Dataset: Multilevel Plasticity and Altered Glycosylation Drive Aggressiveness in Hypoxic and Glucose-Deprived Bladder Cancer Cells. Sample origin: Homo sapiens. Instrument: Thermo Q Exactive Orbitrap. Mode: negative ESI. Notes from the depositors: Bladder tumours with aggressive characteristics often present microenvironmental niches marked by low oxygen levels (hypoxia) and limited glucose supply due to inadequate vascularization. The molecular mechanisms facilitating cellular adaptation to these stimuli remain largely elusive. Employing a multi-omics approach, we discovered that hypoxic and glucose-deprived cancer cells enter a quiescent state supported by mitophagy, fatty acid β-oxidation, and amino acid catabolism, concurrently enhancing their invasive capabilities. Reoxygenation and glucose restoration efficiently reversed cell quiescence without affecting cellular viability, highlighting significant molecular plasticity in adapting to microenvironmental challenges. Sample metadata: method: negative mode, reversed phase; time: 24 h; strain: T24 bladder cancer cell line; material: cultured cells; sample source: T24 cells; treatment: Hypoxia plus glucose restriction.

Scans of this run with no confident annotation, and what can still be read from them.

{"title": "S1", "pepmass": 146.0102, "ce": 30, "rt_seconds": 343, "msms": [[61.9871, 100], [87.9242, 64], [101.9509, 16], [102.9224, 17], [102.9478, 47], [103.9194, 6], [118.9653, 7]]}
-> Reads as inorganic or metal-containing ion. Confidence 0.80. The spectrum may be mixed.

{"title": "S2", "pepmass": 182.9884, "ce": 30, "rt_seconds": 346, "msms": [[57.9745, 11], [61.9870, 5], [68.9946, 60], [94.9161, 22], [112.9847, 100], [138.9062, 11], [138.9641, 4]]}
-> Reads as inorganic or metal-containing ion. Confidence 0.80.

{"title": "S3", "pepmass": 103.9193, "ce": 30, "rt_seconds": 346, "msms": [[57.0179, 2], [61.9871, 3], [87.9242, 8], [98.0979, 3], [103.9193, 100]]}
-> Reads as inorganic or metal-containing ion. Confidence 0.80.

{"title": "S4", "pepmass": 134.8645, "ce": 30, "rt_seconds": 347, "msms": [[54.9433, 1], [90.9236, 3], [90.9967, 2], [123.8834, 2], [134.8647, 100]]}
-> Reads as inorganic or metal-containing ion. Confidence 0.65.

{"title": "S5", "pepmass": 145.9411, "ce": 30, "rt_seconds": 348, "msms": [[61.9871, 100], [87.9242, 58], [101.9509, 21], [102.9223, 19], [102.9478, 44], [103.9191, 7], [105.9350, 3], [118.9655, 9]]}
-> Reads as inorganic or metal-containing ion. Confidence 0.80.

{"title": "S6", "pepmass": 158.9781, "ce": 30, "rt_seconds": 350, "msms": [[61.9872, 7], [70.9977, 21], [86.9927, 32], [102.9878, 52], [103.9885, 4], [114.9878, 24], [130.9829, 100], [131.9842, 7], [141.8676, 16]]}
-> Losses from the precursor: CO to 130.9829, CO2 to 114.9878.

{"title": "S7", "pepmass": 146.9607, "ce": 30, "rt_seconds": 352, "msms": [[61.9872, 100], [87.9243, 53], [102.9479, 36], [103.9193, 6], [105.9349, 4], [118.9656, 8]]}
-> Reads as inorganic or metal-containing ion. Confidence 0.80. The spectrum may be mixed.

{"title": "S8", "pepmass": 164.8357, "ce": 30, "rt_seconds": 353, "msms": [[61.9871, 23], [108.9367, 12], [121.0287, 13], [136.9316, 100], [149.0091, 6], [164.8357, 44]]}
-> Reads as inorganic or metal-containing ion. Confidence 0.80. The spectrum may be mixed.
